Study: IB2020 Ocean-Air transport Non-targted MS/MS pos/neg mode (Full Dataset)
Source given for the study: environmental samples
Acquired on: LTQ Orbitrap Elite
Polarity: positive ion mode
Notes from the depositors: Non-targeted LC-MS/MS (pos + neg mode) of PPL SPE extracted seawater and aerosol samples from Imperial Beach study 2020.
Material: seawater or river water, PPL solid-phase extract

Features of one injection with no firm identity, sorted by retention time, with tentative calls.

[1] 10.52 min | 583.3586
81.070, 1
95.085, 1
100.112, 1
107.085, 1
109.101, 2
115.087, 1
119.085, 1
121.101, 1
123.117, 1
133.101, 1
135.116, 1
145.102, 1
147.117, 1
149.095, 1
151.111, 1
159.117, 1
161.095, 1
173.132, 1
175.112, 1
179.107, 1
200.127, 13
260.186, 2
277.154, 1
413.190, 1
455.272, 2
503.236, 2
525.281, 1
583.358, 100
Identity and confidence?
Tentative composition C33H52NaO7+.

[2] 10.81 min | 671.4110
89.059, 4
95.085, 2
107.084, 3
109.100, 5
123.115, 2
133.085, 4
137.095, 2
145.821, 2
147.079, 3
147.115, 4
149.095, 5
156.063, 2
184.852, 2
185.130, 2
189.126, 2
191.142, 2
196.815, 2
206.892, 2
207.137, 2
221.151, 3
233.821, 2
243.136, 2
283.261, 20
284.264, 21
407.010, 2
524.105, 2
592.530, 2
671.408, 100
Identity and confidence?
Fragments with one fitting formula: 149.095 C10H13O+, 147.115 C11H15+, 137.095 C9H13O+, 133.085 C6H13O3+, 109.100 C8H13+, 95.085 C7H11+, 89.059 C4H9O2+. Commonly read as 133.085 (polyethylene glycol unit), 89.059 (polyethylene glycol unit), though other structures fit. Formula: undetermined. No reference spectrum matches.

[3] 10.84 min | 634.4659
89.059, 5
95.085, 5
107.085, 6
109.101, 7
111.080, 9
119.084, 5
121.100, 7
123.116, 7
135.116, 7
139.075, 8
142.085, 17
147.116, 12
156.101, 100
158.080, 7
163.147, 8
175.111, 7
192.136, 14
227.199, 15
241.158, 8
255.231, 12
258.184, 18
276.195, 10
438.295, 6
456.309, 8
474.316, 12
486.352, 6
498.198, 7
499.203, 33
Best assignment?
Tentative composition C37H64NO7+. Another ion of the same compound would help confirm this. (p = 0.59).
Peak formulas, by exact mass: 95.085 C7H11+; 107.085 C8H11+; 109.101 C8H13+; 111.080 C7H11O+; 119.084 C9H11+; 121.100 C9H13+; 123.116 C9H15+; 135.116 C10H15+; 139.075 C8H11O2+; 142.085 C7H12NO2+; 147.116 C11H15+; 156.101 C8H14NO2+; 158.080 C7H12NO3+; 163.147 C12H19+; 175.111 C12H15O+; 192.136 C12H18NO+; 227.199 C14H27O2+; 255.231 C16H31O2+; 258.184 C17H24NO+; 276.195 C17H26NO2+

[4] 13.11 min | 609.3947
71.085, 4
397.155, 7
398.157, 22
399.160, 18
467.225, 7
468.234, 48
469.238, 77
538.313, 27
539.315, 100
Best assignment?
Tentative composition C38H56O4P+. What was isolated is the M+2 isotope of that ion.

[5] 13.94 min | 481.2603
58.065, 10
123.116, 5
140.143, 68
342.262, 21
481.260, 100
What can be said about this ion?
Fragments with one fitting formula: 140.143 C9H18N+, 123.116 C9H15+, 58.065 C3H8N+. Formula: undetermined. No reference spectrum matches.
